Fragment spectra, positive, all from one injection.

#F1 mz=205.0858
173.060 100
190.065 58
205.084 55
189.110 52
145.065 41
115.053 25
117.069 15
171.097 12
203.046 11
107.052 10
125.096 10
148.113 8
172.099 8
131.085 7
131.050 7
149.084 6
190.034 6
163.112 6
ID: Mass differences fit CH4O to 173.060, H2S to 171.097, C2H4O2 to 145.065. By mass alone: 131.085 C10H11+, 117.069 C9H9+. RT 2.9 min.

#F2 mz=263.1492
227.128 100 C12H19O4+ (2 H2O lost)
245.139 96 C12H21O5+ (H2O lost)
189.112 72 C9H17O4+ (C3H6O2 lost)
125.096 55 C8H13O+ (C4H10O5 lost)
97.101 23 C7H13+ (C5H10O6 lost)
171.102 22 C9H15O3+ (C3H8O3 lost)
246.142 20
228.130 12
83.086 8 C6H11+ (C6H12O6 lost)
135.080 8 C9H11O+ (C3H12O5 lost)
227.163 7
107.085 6 C8H11+ (C4H12O6 lost)
190.115 6
81.070 5 C6H9+ (C6H14O6 lost)
143.107 4 C8H15O2+ (C4H8O4 lost)
172.105 3
247.146 3
126.099 3
ID: Likely the lipid MG 9:1;O2 (C12H22O6, [M+H]+). Estimated probability 0.76. RT 2.9 min.

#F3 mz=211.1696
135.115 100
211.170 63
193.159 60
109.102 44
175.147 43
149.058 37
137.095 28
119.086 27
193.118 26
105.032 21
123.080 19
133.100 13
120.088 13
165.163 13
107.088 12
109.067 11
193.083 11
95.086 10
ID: The ion is C13H23O2+. A better scan would help confirm this. RT 3.0 min.

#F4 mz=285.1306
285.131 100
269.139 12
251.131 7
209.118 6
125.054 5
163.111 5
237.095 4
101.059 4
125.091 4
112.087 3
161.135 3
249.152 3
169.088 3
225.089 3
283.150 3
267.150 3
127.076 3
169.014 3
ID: The ion is C12H22NaO6+. Another ion of the same compound would help confirm this. RT 2.9 min.

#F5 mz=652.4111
652.411 100 C28H62NO15+ precursor
337.105 45
635.384 32 C28H59O15+ (NH3 lost)
133.085 25 C6H13O3+
89.059 23 C4H9O2+
636.393 12
177.112 11 C8H17O4+
182.081 10 C9H12NO3+
393.185 7
338.111 5
405.186 4
164.069 4
285.125 3
307.155 3 C17H23O5+
167.071 3 C9H11O3+
325.173 3
87.044 3 C4H7O2+
637.387 3
ID: The ion is C28H62NO15+. Estimated probability 0.98. RT 2.9 min.

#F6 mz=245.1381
245.139 100 C12H21O5+ precursor
125.096 37 C8H13O+ (C4H8O4 lost)
189.112 33 C9H17O4+ (C3H4O lost)
227.129 33 C12H19O4+ (H2O lost)
97.101 16 C7H13+ (C5H8O5 lost)
171.098 9
81.070 7 C6H9+ (C6H12O5 lost)
170.061 7
126.100 6
229.140 6
83.085 4 C6H11+ (C6H10O5 lost)
107.086 3 C8H11+ (C4H10O5 lost)
115.051 3
143.108 3
175.117 3
211.173 3
153.097 3
207.125 3
ID: The ion is C12H21O5+. Estimated probability 0.96. RT 2.9 min.

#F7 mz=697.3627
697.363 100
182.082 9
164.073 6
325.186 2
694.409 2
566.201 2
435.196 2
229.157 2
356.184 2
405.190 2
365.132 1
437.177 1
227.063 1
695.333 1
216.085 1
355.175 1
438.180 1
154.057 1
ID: The ion is C30H58NaO16+. Another ion of the same compound would help confirm this. RT 2.9 min.

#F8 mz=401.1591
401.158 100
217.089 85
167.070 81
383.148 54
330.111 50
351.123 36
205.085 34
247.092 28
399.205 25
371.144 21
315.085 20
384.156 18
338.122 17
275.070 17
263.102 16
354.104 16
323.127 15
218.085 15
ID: The ion is C22H25O7+. RT 2.9 min.

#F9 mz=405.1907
167.071 100 C9H11O3+
193.086 21 C11H13O3+
387.182 18 C22H27O6+ (H2O lost)
405.192 17 C22H29O7+ precursor
163.075 17 C10H11O2+
355.154 17 C21H23O5+ (CH6O2 lost)
168.074 13
181.086 5 C10H13O3+
161.059 5
219.101 5 C13H15O3+ (C9H14O4 lost)
356.158 4
151.076 4
151.038 3
220.104 3
131.050 3
187.076 3
388.174 3
388.198 3
ID: C22H29O7+; most likely C22H28O7 as [M+H]+. No structure assigned. Estimated probability 0.82. RT 2.9 min.
Ranked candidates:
0.08 5,5'-Dimethoxysecoisolariciresinol, COc1cc(CC(CO)C(CO)Cc2cc(OC)c(O)c(OC)c2)cc(OC)c1O as [M+H-H2O]+
0.07 COc1cc(CC2COCC2Cc2cc(OC)c(O)c(OC)c2)cc(OC)c1O as [M+H]+ (in silico)
0.04 COc1cc(CCC(=O)CC(O)CCc2cc(OC)c(O)c(OC)c2)ccc1O as [M+H]+
0.04 COc1cc(CCC2CC(O)CC(c3cc(OC)c(O)c(OC)c3)O2)ccc1O as [M+H]+
0.77 not listed

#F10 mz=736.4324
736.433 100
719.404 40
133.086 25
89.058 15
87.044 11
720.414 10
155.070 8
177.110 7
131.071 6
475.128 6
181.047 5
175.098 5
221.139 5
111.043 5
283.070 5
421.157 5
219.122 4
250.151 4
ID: Mass differences fit NH3 to 719.404. By mass alone: 155.070 C8H11O3+, 133.086 C6H13O3+, 131.071 C6H11O3+, 87.044 C4H7O2+. RT 2.9 min.

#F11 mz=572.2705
167.071 100 C9H11O3+
405.191 62 C22H29O7+ (C5H13NO5 lost)
423.198 48
193.085 21 C11H13O3+
387.184 18
337.108 14
406.200 14 C25H28NO4+ (C2H14O8 lost)
181.085 14
163.079 12
307.152 10 C17H23O5+
179.070 7 C10H11O3+
168.077 7
424.206 7
219.101 7 C13H15O3+
570.276 7
233.123 6
355.155 5
233.099 5
ID: [M+NH4]+ of C27H38O12; a weak lead is Ssioriside, COc1cc(CC(CO)C(COC2OCC(O)C(O)C2O)Cc2cc(OC)c(O)c(OC)c2)cc(OC)c1O or something close to it. Estimated probability 0.56. RT 2.9 min.
Ranked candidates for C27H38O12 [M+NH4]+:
0.56 Ssioriside, COc1cc(CC(CO)C(COC2OCC(O)C(O)C2O)Cc2cc(OC)c(O)c(OC)c2)cc(OC)c1O
0.44 not listed

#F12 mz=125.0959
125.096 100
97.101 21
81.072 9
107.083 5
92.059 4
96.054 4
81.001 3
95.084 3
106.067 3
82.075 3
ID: C8H13O+; most likely C8H12O as [M+H]+. No structure assigned. RT 3.0 min.

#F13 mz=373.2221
211.169 100 C13H23O2+ (C6H10O5 lost)
193.160 28
135.117 24 C10H15+
212.174 12
175.147 11 C13H19+ (C6H14O7 lost)
109.101 11 C8H13+
119.085 8 C9H11+
89.058 5
137.096 4 C9H13O+
133.088 4
151.109 4
151.147 3
194.156 3
121.102 3
149.132 3
177.115 3
188.106 3
165.164 2
ID: [M+H]+ of C19H32O7; a weak lead is CC1=C(CCC(C)OC2OC(CO)C(O)C(O)C2O)C(C)(C)CC(=O)C1 or something close to it. Likely class: Fatty Acyls. Estimated probability 0.55. RT 3.0 min.
Ranked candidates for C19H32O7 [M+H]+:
0.55 CC1=C(CCC(C)OC2OC(CO)C(O)C(O)C2O)C(C)(C)CC(=O)C1
0.45 not listed

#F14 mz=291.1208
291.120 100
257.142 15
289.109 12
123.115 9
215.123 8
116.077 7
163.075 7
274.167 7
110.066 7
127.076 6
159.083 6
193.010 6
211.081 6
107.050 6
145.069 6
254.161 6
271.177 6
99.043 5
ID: By mass alone: 127.076 C7H11O2+, 107.050 C7H7O+. RT 2.9 min.

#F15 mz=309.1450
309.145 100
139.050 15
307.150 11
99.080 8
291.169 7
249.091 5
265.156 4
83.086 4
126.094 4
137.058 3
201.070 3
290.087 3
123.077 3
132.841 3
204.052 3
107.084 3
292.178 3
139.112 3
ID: Ion formula probably C15H21N2O5+. RT 2.8 min.

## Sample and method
Organism or sample type: Homo sapiens
Instrument: maXis
Preparation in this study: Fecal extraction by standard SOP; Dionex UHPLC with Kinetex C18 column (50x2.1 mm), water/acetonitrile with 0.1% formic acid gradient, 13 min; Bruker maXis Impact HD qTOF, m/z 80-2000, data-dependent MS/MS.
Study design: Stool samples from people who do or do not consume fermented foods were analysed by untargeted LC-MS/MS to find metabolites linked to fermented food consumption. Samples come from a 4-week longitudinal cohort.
Sample: material: feces
Title: Danone fermentation study
